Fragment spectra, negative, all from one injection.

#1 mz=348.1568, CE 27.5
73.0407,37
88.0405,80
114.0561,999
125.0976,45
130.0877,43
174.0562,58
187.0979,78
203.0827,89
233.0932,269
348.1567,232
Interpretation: Ion formula probably C17H22N3O5-. Likely class: Carboxylic acids and derivatives.
Annotated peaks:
348.1567 = C17H22N3O5- precursor
233.0932 = C12H13N2O3- loss of C5H9NO2
203.0827 = C11H11N2O2- loss of C6H11NO3
187.0979 = C9H15O4- loss of C8H7N3O
174.0562 = C10H8NO2- loss of C7H14N2O3
130.0877 = C6H12NO2-
125.0976 = C8H13O-
114.0561 = C5H8NO2-
88.0405 = C3H6NO2-

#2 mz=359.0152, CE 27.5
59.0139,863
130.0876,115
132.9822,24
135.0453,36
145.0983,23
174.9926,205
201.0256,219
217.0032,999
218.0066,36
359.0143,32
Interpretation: Fragments with one fitting formula: 130.0876 C6H12NO2-, 59.0139 C2H3O2-. Formula: undetermined. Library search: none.

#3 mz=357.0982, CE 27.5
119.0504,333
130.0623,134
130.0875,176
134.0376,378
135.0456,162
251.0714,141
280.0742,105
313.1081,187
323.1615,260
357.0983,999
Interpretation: Tentatively COc1cc(C2C(C(=O)O)C(c3ccc(O)cc3)C2C(=O)O)ccc1O or a related isomer (C19H18O7, [M-H]-).
Annotated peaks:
357.0983 = C19H17O7- precursor
313.1081 = C18H17O5- loss of CO2
280.0742 = C17H12O4-•
251.0714 = C16H11O3- loss of C3H6O4
135.0456 = C8H7O2-
134.0376 = C8H6O2-•
119.0504 = C8H7O-
Chance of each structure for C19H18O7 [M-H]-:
COc1cc(C2C(C(=O)O)C(c3ccc(O)cc3)C2C(=O)O)ccc1O 0.28
COc1cc(C2C(C(=O)O)C(C(=O)O)C2c2ccc(O)cc2)ccc1O 0.10
something else 0.62

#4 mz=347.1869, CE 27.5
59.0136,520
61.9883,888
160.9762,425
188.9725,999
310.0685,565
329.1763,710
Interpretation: Ion formula probably C20H27O5-. Some main peaks are unassigned, so the spectrum may be mixed.

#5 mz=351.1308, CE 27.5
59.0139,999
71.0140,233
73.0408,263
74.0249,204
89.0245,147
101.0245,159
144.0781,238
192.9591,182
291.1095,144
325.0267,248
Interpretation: Ion formula probably C14H23O10-.
Annotated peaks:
291.1095 = C12H19O8- loss of C2H4O2
101.0245 = C4H5O3-
89.0245 = C3H5O3-
71.0140 = C3H3O2-
59.0139 = C2H3O2-

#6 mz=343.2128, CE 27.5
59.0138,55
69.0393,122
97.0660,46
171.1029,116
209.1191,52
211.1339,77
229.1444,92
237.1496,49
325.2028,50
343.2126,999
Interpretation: The ion is C18H31O6-. Likely class: Fatty Acyls.
Annotated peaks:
343.2126 = C18H31O6- precursor
325.2028 = C18H29O5- loss of H2O
237.1496 = C14H21O3- loss of C4H10O3
229.1444 = C12H21O4- loss of C6H10O2
211.1339 = C12H19O3- loss of C6H12O3
209.1191 = C12H17O3- loss of C6H14O3
171.1029 = C9H15O3- loss of C9H16O3
97.0660 = C6H9O-
59.0138 = C2H3O2-

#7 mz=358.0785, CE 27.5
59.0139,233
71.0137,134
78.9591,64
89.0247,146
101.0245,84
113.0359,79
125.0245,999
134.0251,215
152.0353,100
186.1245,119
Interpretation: Ion formula probably C14H16NO10-.
Annotated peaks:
152.0353 = C7H6NO3-
134.0251 = C7H4NO2-
125.0245 = C6H5O3-
101.0245 = C4H5O3-
89.0247 = C3H5O3-
71.0137 = C3H3O2-
59.0139 = C2H3O2-
Chance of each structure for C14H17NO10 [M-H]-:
Triglochinin, N#CC(OC1OC(CO)C(O)C(O)C1O)=C(C=CC(=O)O)CC(=O)O 0.34
N#CC(=CC=C(CC(=O)O)C(=O)O)OC1OC(CO)C(O)C(O)C1O 0.06
something else 0.60

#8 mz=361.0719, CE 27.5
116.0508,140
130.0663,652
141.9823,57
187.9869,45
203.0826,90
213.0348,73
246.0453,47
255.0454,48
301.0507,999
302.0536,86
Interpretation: Losses from the precursor: C2H4O2 to 301.0507. Fragments with one fitting formula: 130.0663 C9H8N-, 116.0508 C8H6N-. Candidate ion formulas, none certain: C13H17N2O8S- 0.27. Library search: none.

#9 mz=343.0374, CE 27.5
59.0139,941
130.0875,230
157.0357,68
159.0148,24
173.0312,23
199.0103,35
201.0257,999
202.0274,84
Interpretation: Fragments with one fitting formula: 130.0875 C6H12NO2-, 59.0139 C2H3O2-. Candidate ion formulas, none certain: C10H16ClN2O7S- 0.12. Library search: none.

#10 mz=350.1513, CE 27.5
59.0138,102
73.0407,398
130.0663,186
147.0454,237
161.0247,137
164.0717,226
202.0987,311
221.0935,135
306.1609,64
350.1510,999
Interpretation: Tentatively Trp-Phe, NC(Cc1c[nH]c2ccccc12)C(=O)NC(Cc1ccccc1)C(=O)O or a related isomer (C20H21N3O3, [M-H]-). Likely class: Carboxylic acids and derivatives.
Annotated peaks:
350.1510 = C20H20N3O3- precursor
306.1609 = C19H20N3O- loss of CO2
221.0935 = C11H13N2O3- loss of C9H7N
202.0987 = C11H12N3O- loss of C9H8O2
164.0717 = C9H10NO2- loss of C11H10N2O
161.0247 = C9H5O3- loss of C11H15N3
147.0454 = C9H7O2-
130.0663 = C9H8N-
73.0407 = C2H5N2O-
59.0138 = C2H3O2-
Chance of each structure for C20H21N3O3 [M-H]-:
Trp-Phe, NC(Cc1c[nH]c2ccccc12)C(=O)NC(Cc1ccccc1)C(=O)O 0.52
H-phe-trp-oh, NC(Cc1ccccc1)C(=O)NC(Cc1c[nH]c2ccccc12)C(=O)O 0.04
NC(=O)C(Cc1c[nH]c2ccccc12)NC(=O)CCc1ccc(O)cc1 0.03
O=C(NCCc1c[nH]c2ccccc12)NC(Cc1ccccc1)C(=O)O 0.03
something else 0.38

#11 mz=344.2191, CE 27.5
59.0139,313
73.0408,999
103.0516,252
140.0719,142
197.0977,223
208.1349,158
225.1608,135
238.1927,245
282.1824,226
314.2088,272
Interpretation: Likely formula C16H31N3O5 ([M-H]-, ion C16H30N3O5-).
Annotated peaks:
314.2088 = C15H28N3O4- loss of CH2O
282.1824 = C14H24N3O3- loss of C2H6O2
238.1927 = C13H24N3O- loss of C3H6O4
225.1608 = C12H21N2O2- loss of C4H9NO3
208.1349 = C12H18NO2- loss of C4H12N2O3
197.0977 = C14H13O- loss of C2H17N3O4
140.0719 = C7H10NO2-
103.0516 = C3H7N2O2-
73.0408 = C2H5N2O-
59.0139 = C2H3O2-
Chance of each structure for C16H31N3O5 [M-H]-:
CCC(C)C(NC(=O)C(CC(C)C)NC(=O)C(N)CO)C(=O)OC (in silico) 0.05
CCC(C)C(NC(=O)C(N)CO)C(=O)NC(CC(C)C)C(=O)OC (in silico) 0.04
CCC(C)C(NC(=O)C(N)CO)C(=O)NC(C(=O)OC)C(C)CC (in silico) 0.03
something else 0.88

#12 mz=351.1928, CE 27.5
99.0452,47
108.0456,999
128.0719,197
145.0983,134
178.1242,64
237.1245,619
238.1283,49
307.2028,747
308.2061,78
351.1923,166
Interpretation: Ion formula probably C18H27N2O5-.
Annotated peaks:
351.1923 = C18H27N2O5- precursor
307.2028 = C17H27N2O3- loss of CO2
237.1245 = C12H17N2O3- loss of C6H10O2
178.1242 = C11H16NO- loss of C7H11NO4
145.0983 = C6H13N2O2-
128.0719 = C6H10NO2-
108.0456 = C6H6NO-
99.0452 = C5H7O2-

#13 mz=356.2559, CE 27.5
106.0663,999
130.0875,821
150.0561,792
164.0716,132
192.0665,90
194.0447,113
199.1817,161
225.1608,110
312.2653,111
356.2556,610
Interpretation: Fragments with one fitting formula: 130.0875 C6H12NO2-, 106.0663 C7H8N-. Formula: undetermined. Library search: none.

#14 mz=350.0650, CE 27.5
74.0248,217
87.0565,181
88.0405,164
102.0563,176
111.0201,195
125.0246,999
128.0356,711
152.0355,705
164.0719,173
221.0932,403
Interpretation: Fragments with one fitting formula: 128.0356 C5H6NO3-, 125.0246 C6H5O3-, 111.0201 C4H3N2O2-, 102.0563 C4H8NO2-, 88.0405 C3H6NO2-, 87.0565 C3H7N2O-, 74.0248 C2H4NO2-. Possible markers: 74.0248 (glycinate). Formula: undetermined. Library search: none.

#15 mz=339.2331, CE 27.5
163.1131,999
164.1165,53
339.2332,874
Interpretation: Tentatively 2,2`-Methylenebis(6-tert-butyl-p-cresol), Cc1cc(Cc2cc(C)cc(C(C)(C)C)c2O)c(O)c(C(C)(C)C)c1 or a related isomer (C23H32O2, [M-H]-). Likely class: Benzene and substituted derivatives.
Annotated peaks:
339.2332 = C23H31O2- precursor
163.1131 = C11H15O- loss of C12H16O
Chance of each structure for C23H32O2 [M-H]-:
2,2`-Methylenebis(6-tert-butyl-p-cresol), Cc1cc(Cc2cc(C)cc(C(C)(C)C)c2O)c(O)c(C(C)(C)C)c1 0.48
2-[(2-hydroxy-5-pentylphenyl)methyl]-4-pentylphenol, CCCCCc1ccc(O)c(Cc2cc(CCCCC)ccc2O)c1 0.03
CCCCc1ccc(C)c(Cc2c(C)ccc(CCCC)c2O)c1O 0.03
something else 0.46

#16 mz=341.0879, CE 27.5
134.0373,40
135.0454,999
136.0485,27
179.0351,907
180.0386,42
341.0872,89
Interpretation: [M-H]- of C15H18O9; probably Caffeic acid 3-glucoside, O=C(O)C=Cc1ccc(O)c(OC2OC(CO)C(O)C(O)C2O)c1 or a near isomer. Likely class: Organooxygen compounds.
Annotated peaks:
341.0872 = C15H17O9- precursor
179.0351 = C9H7O4- loss of C6H10O5
135.0454 = C8H7O2-
Chance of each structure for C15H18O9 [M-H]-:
Glucocaffeic acid, O=C(O)C=Cc1ccc(OC2OC(CO)C(O)C(O)C2O)c(O)c1 0.10
Caffeic acid hexoside, O=C(C=Cc1ccc(O)c(O)c1)OC1OC(CO)C(O)C(O)C1O 0.10
Caffeic acid 3-glucoside, O=C(O)C=Cc1ccc(O)c(OC2OC(CO)C(O)C(O)C2O)c1 0.06
something else 0.74

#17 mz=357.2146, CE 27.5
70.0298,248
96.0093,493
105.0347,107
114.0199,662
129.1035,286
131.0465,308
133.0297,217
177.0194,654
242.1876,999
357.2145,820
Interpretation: Likely formula C16H30N4O5 ([M-H]-, ion C16H29N4O5-).
Annotated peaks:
357.2145 = C16H29N4O5- precursor
242.1876 = C12H24N3O2- loss of C4H5NO3
177.0194 = C9H5O4- loss of C7H24N4O
133.0297 = C8H5O2-
131.0465 = C4H7N2O3-
129.1035 = C6H13N2O-
114.0199 = C4H4NO3-
105.0347 = C7H5O-
96.0093 = C4H2NO2-
70.0298 = C3H4NO-
Chance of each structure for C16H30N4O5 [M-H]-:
Ile-Leu-Asn, CCC(C)C(N)C(=O)NC(CC(C)C)C(=O)NC(CC(N)=O)C(=O)O 0.19
Ile-Ile-Asn, CCC(C)C(N)C(=O)NC(C(=O)NC(CC(N)=O)C(=O)O)C(C)CC 0.16
Leu-Ile-Asn, CCC(C)C(NC(=O)C(N)CC(C)C)C(=O)NC(CC(N)=O)C(=O)O 0.09
Leu-Leu-Asn, CC(C)CC(N)C(=O)NC(CC(C)C)C(=O)NC(CC(N)=O)C(=O)O 0.05
something else 0.51

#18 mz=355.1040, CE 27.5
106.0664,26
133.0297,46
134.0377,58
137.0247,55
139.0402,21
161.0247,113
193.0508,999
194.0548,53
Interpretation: [M-H]- of C16H20O9; probably Feruloyl Hexoside, COc1cc(C=CC(=O)OC2OC(CO)C(O)C(O)C2O)ccc1O or a near isomer. Likely class: Organooxygen compounds.
Annotated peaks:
193.0508 = C10H9O4- loss of C6H10O5
161.0247 = C9H5O3- loss of C7H14O6
137.0247 = C7H5O3-
133.0297 = C8H5O2-

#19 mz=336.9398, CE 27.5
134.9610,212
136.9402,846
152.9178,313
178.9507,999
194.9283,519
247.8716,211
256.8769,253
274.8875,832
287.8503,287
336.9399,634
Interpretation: Reads as inorganic or metal-containing ion.

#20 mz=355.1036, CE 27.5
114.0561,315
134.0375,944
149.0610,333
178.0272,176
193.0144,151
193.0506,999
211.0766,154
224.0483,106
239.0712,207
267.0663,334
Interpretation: [M-H]- of C16H20O9; probably Feruloyl Hexoside, COc1cc(C=CC(=O)OC2OC(CO)C(O)C(O)C2O)ccc1O or a near isomer.
Annotated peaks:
239.0712 = C15H11O3- loss of CH8O6
224.0483 = C14H8O3-•
211.0766 = C14H11O2- loss of C2H8O7
193.0506 = C10H9O4- loss of C6H10O5
193.0144 = C9H5O5- loss of C7H14O4
178.0272 = C9H6O4-•
149.0610 = C9H9O2-
134.0375 = C8H6O2-•
Chance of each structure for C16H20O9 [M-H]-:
Feruloyl Hexoside, COc1cc(C=CC(=O)OC2OC(CO)C(O)C(O)C2O)ccc1O 0.16
COc1cc(C=CC(=O)O)ccc1OC1OC(CO)C(O)C(O)C1O 0.06
1-O-2'-Hydroxy-4'-methoxycinnamoyl-b-glucose, COc1ccc(C=CC(=O)OC2OC(CO)C(O)C(O)C2O)c(O)c1 0.04
COc1ccc(C=CC(=O)OC2OC(CO)C(O)C(O)C2O)cc1O 0.03
something else 0.71

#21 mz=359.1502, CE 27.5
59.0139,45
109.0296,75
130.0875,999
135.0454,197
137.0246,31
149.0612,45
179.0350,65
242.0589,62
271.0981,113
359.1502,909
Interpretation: Fragments with one fitting formula: 130.0875 C6H12NO2-, 109.0296 C6H5O2-. Formula: undetermined. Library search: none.

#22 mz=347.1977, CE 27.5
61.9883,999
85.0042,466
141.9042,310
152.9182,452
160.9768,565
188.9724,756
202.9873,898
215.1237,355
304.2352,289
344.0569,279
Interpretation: Ion formula probably C19H27N2O4-. Some main peaks are unassigned, so the spectrum may be mixed.

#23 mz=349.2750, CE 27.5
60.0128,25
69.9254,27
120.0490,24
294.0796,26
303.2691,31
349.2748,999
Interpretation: The ion is C22H37O3-.

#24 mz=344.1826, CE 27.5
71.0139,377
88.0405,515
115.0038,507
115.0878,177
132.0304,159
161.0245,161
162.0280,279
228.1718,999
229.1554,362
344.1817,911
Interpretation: Ion formula probably C15H26N3O6-.
Annotated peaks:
344.1817 = C15H26N3O6- precursor
229.1554 = C11H21N2O3- loss of C4H5NO3
228.1718 = C11H22N3O2- loss of C4H4O4
161.0245 = C9H5O3- loss of C6H21N3O3
132.0304 = C4H6NO4-
115.0878 = C5H11N2O-
115.0038 = C4H3O4-
88.0405 = C3H6NO2-
71.0139 = C3H3O2-

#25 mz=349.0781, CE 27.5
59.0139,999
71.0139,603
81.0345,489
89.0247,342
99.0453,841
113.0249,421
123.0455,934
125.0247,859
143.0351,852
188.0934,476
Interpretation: Likely formula C13H18O11 ([M-H]-, ion C13H17O11-).
Annotated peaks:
143.0351 = C6H7O4-
125.0247 = C6H5O3-
123.0455 = C7H7O2-
113.0249 = C5H5O3-
99.0453 = C5H7O2-
89.0247 = C3H5O3-
81.0345 = C5H5O-
71.0139 = C3H3O2-
59.0139 = C2H3O2-

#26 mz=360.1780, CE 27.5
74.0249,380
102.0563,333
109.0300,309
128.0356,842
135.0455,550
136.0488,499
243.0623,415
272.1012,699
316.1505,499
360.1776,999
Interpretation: Ion formula probably C15H26N3O7-.
Annotated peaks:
360.1776 = C15H26N3O7- precursor
272.1012 = C11H16N2O6-•
243.0623 = C9H11N2O6- loss of C6H15NO
135.0455 = C8H7O2-
128.0356 = C5H6NO3-
109.0300 = C6H5O2-
102.0563 = C4H8NO2-
74.0249 = C2H4NO2-
Chance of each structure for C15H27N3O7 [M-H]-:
Leu-Thr-Glu, CC(C)CC(N)C(=O)NC(C(=O)NC(CCC(=O)O)C(=O)O)C(C)O 0.14
Thr-Leu-Glu, CC(C)CC(NC(=O)C(N)C(C)O)C(=O)NC(CCC(=O)O)C(=O)O 0.07
Ile-Thr-Glu, CCC(C)C(N)C(=O)NC(C(=O)NC(CCC(=O)O)C(=O)O)C(C)O 0.06
Thr-Ile-Glu, CCC(C)C(NC(=O)C(N)C(C)O)C(=O)NC(CCC(=O)O)C(=O)O 0.05
something else 0.68

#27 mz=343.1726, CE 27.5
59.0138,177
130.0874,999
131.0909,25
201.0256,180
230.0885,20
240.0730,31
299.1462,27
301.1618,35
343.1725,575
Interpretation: Candidate ion formulas, none certain: C12H27N2O9- 0.85. Under C12H27N2O9-: peaks explained: 201.0256 C4H9O9-, 130.0874 C6H12NO2-, 59.0138 C2H3O2-. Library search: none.

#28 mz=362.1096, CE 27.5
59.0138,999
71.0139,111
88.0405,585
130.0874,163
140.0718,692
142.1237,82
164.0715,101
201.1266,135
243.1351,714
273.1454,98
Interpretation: Ion formula probably C14H20NO10-.
Annotated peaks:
164.0715 = C9H10NO2- loss of C5H10O8
142.1237 = C8H16NO-
140.0718 = C7H10NO2-
130.0874 = C6H12NO2-
88.0405 = C3H6NO2-
71.0139 = C3H3O2-
59.0138 = C2H3O2-

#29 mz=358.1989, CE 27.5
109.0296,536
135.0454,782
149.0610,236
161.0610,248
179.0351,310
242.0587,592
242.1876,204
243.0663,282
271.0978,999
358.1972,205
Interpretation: Fragments with one fitting formula: 109.0296 C6H5O2-. Formula: undetermined. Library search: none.

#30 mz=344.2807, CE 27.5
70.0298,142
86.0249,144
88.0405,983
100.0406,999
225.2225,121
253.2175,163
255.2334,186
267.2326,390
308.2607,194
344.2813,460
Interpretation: Likely formula C19H39NO4 ([M-H]-, ion C19H38NO4-).
Annotated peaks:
344.2813 = C19H38NO4- precursor
308.2607 = C19H34NO2- loss of 2 H2O
267.2326 = C17H31O2- loss of C2H7NO2
255.2334 = C16H31O2- loss of C3H7NO2
253.2175 = C16H29O2- loss of C3H9NO2
225.2225 = C15H29O- loss of C4H9NO3
100.0406 = C4H6NO2-
88.0405 = C3H6NO2-
86.0249 = C3H4NO2-
70.0298 = C3H4NO-
Chance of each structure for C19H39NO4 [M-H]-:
N-[(2S,3S,4R)-1,3,4-trihydroxyoctadecan-2-yl]formamide, CCCCCCCCCCCCCCC(O)C(O)C(CO)NC=O 0.30
3-amino-2,4,5-trihydroxynonadecanal, CCCCCCCCCCCCCCC(O)C(O)C(N)C(O)C=O 0.04
something else 0.66
